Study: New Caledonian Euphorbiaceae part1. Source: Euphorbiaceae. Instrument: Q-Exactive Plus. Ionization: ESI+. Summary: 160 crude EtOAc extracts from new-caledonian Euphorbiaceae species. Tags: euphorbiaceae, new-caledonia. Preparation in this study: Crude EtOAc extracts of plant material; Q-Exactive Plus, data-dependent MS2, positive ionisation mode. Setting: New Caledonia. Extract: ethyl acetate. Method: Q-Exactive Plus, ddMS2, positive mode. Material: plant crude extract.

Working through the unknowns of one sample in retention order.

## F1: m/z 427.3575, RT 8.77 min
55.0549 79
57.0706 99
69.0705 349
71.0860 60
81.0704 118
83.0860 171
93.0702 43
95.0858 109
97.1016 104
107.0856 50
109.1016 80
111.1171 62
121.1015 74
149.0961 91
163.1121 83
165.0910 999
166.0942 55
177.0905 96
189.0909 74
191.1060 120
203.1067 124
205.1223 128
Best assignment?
Fragments with one fitting formula: 163.1121 C11H15O+, 149.0961 C10H13O+, 111.1171 C8H15+, 109.1016 C8H13+, 97.1016 C7H13+, 95.0858 C7H11+, 83.0860 C6H11+, 81.0704 C6H9+, 71.0860 C5H11+.

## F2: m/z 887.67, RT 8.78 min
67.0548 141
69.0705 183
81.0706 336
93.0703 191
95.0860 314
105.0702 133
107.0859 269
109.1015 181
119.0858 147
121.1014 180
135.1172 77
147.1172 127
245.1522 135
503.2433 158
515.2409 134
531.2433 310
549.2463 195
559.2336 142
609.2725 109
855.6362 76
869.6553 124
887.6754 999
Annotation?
Fragments with one fitting formula: 147.1172 C11H15+, 119.0858 C9H11+, 109.1015 C8H13+, 107.0859 C8H11+, 105.0702 C8H9+, 95.0860 C7H11+, 93.0703 C7H9+, 67.0548 C5H7+.

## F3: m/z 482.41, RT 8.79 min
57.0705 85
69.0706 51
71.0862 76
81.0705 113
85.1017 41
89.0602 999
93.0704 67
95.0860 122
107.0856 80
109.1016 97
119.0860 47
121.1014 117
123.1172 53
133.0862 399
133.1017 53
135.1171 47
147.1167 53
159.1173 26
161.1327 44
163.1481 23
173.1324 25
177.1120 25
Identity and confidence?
Fragments with one fitting formula: 147.1167 C11H15+, 123.1172 C9H15+, 109.1016 C8H13+, 107.0856 C8H11+, 95.0860 C7H11+, 93.0704 C7H9+, 89.0602 C4H9O2+. Possible markers: 89.0602 (polyethylene glycol unit).
